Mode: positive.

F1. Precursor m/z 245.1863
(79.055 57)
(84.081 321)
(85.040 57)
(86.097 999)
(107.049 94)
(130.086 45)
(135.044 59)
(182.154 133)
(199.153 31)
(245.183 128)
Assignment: [M+H]+ of C12H24N2O3; a weak lead is Leucylleucine, CC(C)CC(N)C(=O)NC(CC(C)C)C(=O)O or something close to it. Class: Carboxylic acids and derivatives. (p = 0.63). Retention 214 s.
Structure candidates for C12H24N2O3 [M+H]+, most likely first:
  Leucylleucine, CC(C)CC(N)C(=O)NC(CC(C)C)C(=O)O, p=11%
  Isoleucylisoleucine, CCC(C)C(N)C(=O)NC(C(=O)O)C(C)CC, p=6%
  H-Leu-Ile-OH, CCC(C)C(NC(=O)C(N)CC(C)C)C(=O)O, p=6%
  H-Ile-Leu-OH, CCC(C)C(N)C(=O)NC(CC(C)C)C(=O)O, p=3%
  not listed, p=74%
Annotated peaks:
  79.055: C6H7+
  84.081: C5H10N+
  85.040: C3H5N2O+
  86.097: C5H12N+
  107.049: C7H7O+
  130.086: C6H12NO2+
  182.154: C11H20NO+

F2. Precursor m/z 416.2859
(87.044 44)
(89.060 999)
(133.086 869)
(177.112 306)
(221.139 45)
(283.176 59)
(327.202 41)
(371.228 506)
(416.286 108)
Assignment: Likely formula C18H38O9 ([M+NH4]+, ion C18H42NO9+). Class: Organooxygen compounds. (p = 0.84). Retention 213 s.
Structure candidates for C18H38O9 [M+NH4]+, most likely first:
  3,6,9,12,15,18,21,24-octaoxahexacosan-1-ol, CCOCCOCCOCCOCCOCCOCCOCCOCCO, p=41%
  not listed, p=59%
Annotated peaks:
  87.044: C4H7O2+
  89.060: C4H9O2+
  177.112: C8H17O4+
  221.139: C10H21O5+
  283.176: C12H27O7+
  327.202: C14H31O8+
  371.228: C16H35O9+
  416.286: C18H42NO9+ precursor

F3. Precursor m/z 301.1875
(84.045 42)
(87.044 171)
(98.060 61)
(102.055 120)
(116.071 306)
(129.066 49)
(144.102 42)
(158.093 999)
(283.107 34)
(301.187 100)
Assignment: Best ion formula, uncertain: C13H25N4O4+. (p = 0.67). Retention 215 s.
Annotated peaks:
  84.045: C4H6NO+
  87.044: C4H7O2+
  98.060: C5H8NO+
  102.055: C4H8NO2+
  116.071: C5H10NO2+
  129.066: C5H9N2O2+
  144.102: C7H14NO2+
  158.093: C6H12N3O2+
  301.187: C13H25N4O4+ precursor

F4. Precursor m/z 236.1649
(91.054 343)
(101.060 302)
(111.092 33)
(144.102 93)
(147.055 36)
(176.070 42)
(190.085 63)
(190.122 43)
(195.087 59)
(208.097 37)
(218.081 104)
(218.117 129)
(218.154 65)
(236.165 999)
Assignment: Composition C14H22NO2+; not identified further. (p = 0.99). Retention 214 s.
Structure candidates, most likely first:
  benzyl-(4-methoxy-4-oxobutyl)-dimethylazanium, COC(=O)CCC[N+](C)(C)Cc1ccccc1 as [M]+, p=24%
  5-(1-phenylpropan-2-ylamino)pentanoic acid, CC(Cc1ccccc1)NCCCCC(=O)O as [M+H]+, p=5%
  not listed, p=71%
Annotated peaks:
  91.054: C7H7+
  101.060: C5H9O2+
  144.102: C7H14NO2+
  190.122: C12H16NO+
  218.154: C14H20NO+
  236.165: C14H22NO2+ precursor

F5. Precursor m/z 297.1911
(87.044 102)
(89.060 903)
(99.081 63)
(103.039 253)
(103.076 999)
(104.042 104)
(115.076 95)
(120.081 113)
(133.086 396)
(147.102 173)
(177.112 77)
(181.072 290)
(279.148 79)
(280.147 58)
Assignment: Tentative formulas, best first: C13H29O7+ 0.54. If right, neutral C13H28O7, [M+H]+. Assuming C13H29O7+: assigned ions: 177.112 C8H17O4+, 147.102 C7H15O3+, 115.076 C6H11O2+, 103.076 C5H11O2+, 103.039 C4H7O3+, 99.081 C6H11O+, 89.060 C4H9O2+, 87.044 C4H7O2+. Retention 216 s.

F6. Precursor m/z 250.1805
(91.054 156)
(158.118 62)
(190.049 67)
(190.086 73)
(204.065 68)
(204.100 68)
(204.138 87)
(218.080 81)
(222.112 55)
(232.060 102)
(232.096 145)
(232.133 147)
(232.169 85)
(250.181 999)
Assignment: Likely formula C15H23NO2 ([M+H]+, ion C15H24NO2+). Retention 212 s.

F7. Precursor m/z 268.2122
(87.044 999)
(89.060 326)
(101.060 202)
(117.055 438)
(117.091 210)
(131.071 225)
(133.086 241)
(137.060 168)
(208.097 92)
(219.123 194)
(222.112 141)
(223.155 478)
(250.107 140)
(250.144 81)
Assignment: Likely formula C12H26O5 ([M+NH4]+, ion C12H30NO5+). (p = 0.83). Retention 212 s.
Annotated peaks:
  87.044: C4H7O2+
  89.060: C4H9O2+
  101.060: C5H9O2+
  117.055: C5H9O3+
  117.091: C6H13O2+
  131.071: C6H11O3+
  223.155: C10H23O5+

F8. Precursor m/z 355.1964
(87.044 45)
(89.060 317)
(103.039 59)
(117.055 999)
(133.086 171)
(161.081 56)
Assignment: Tentatively COC(=O)COCCOCCOCCOCCOCCOCCO (C15H30O9, [M+H]+). (p = 0.61). Retention 215 s.
Structure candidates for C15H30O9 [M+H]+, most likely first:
  COC(=O)COCCOCCOCCOCCOCCOCCO, p=61%
  not listed, p=39%
Annotated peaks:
  87.044: C4H7O2+
  89.060: C4H9O2+
  103.039: C4H7O3+
  117.055: C5H9O3+
  161.081: C7H13O4+

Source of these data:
Source given for the study: environmental samples
Acquired on: Q Exactive
Preparation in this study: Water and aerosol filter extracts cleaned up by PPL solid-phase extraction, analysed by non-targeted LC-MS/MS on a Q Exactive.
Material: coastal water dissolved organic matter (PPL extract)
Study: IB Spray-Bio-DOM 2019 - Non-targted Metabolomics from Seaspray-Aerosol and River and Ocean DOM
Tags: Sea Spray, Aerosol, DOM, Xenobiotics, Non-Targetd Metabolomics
